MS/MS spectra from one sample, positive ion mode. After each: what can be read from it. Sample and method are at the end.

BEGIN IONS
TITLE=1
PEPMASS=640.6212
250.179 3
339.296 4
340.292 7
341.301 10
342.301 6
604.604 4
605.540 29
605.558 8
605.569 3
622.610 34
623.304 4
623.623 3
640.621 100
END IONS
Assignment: A weak lead: Cer 40:0;O3, C40H81NO4, [M+H]+. RT = 8.3 min

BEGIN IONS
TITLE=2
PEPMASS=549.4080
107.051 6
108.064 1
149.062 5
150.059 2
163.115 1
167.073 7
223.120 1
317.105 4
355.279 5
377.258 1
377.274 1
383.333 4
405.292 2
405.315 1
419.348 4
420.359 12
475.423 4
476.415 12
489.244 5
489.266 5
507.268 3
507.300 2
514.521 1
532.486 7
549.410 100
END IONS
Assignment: Ion formula probably C31H58NaO6+. Another ion of the same compound would help confirm this. RT = 8.4 min

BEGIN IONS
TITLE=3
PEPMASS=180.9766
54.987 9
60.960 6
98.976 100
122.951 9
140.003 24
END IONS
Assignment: Reads as inorganic or metal-containing ion. RT = 8.4 min

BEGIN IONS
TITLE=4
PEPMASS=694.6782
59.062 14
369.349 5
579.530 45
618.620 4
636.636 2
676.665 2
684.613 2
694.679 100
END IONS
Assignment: Reads as inorganic or metal-containing ion. RT = 8.7 min

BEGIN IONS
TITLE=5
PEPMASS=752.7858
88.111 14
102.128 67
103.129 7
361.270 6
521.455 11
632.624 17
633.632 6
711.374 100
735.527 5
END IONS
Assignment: Small ions: 102.128 C6H16N+, 88.111 C5H14N+. RT = 9.0 min

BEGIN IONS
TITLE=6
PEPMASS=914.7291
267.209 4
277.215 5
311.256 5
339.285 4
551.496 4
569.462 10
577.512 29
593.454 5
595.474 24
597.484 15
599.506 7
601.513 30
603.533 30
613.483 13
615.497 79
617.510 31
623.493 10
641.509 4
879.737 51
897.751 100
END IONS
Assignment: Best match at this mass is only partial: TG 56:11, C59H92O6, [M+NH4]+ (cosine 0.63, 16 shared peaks). RT = 9.6 min

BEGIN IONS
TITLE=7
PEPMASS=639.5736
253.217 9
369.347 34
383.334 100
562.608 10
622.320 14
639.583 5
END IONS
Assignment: Ion formula probably C43H75O3+. Another ion of the same compound would help confirm this. RT = 9.6 min

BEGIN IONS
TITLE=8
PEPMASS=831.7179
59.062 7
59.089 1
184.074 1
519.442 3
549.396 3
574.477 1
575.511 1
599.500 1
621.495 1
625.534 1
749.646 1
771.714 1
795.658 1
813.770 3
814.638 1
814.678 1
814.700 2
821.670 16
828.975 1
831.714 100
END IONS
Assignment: Ion formula C51H95N2O6+; adduct and structure open. Another ion of the same compound would help confirm this. RT = 9.7 min

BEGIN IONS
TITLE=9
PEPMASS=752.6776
88.113 5
367.339 1 C27H43+
369.352 1 C27H45+
453.390 18
465.391 5 C29H53O4+
467.408 6 C29H55O4+
479.406 21
481.426 4 C30H57O4+
493.422 9 C31H57O4+
495.439 5 C31H59O4+
507.443 6 C32H59O4+
509.454 2 C32H61O4+
521.455 1 C33H61O4+
523.473 1 C33H63O4+
535.475 5 C34H63O4+
537.487 4 C34H65O4+
549.470 1
549.496 1
551.501 2 C35H67O4+
563.504 8 C36H67O4+
577.522 9 C37H69O4+
591.526 2
717.624 1
717.682 1
734.730 2
735.524 1
735.658 1
752.673 100 C46H90NO6+ (precursor)
END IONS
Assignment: Ion formula C46H90NO6+; adduct and structure open. Class: Glycerolipids. RT = 9.7 min

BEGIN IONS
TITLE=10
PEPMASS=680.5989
295.227 6 C18H31O3+
369.350 100 C27H45+
495.262 6
551.328 7
607.396 10
663.452 34
663.558 5
663.578 16
END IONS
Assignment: [M+NH4]+ of C45H74O3; a weak lead is CCCc1oc(CCCCCCCCC(=O)OC2CCC3(C)C(=CCC4C3CCC3(C)C(C(C)CCCC(C)C)CCC43)C2)c(C)c1C or something close to it. Class: Steroids and steroid derivatives. RT = 10.1 min

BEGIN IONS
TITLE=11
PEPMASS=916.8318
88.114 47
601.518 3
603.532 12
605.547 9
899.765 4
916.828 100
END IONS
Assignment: Ion formula C58H110NO6+; adduct and structure open. This scan alone may not settle the call. RT = 10.2 min

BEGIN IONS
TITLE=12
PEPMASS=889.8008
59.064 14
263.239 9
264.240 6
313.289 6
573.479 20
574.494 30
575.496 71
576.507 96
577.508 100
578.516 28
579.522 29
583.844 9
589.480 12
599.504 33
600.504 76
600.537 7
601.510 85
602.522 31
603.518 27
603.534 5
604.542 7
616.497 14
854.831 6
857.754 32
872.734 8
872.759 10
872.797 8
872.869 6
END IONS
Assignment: Ion formula probably C60H105O4+. RT = 10.3 min

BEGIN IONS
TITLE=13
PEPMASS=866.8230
88.112 29
550.486 3
551.500 15
551.540 2 C36H71O3+
575.500 5
577.523 2
579.522 2
586.594 5
806.735 5
866.814 100 C54H108NO6+ (precursor)
END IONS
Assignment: Ion formula probably C54H108NO6+. RT = 10.4 min

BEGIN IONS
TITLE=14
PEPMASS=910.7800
80.051 1
262.253 2 C18H32N+
264.265 1
311.239 1 C22H31O+
563.503 8 C36H67O4+
565.514 13
577.527 1
587.483 1
589.522 7
591.537 2 C38H71O4+
599.506 1 C39H67O4+
603.526 1
611.511 3
611.879 1
612.596 1 C38H78NO4+
613.517 1 C40H69O4+
623.495 6 C40H65NO4+•
625.513 1
628.599 1
630.614 7 C46H78+•
637.528 3 C38H71NO6+•
651.527 1
828.692 1
828.716 4 C53H96O6+•
892.846 11
893.754 5
907.836 1
910.785 100 C58H104NO6+ (precursor)
END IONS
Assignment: Ion formula C58H104NO6+; adduct and structure open. Class: Glycerolipids. RT = 10.4 min

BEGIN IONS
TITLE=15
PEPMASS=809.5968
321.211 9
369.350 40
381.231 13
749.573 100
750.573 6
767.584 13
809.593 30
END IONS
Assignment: Losses from the precursor: C2H2O to 767.584, C2H4O2 to 749.573. RT = 11.1 min

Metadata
Run type: pooled QC
Method: positive mode
Project: Metabolomics Workbench ST000699 - GNPS - Human vitreous amino acid & lipid analysis
Repository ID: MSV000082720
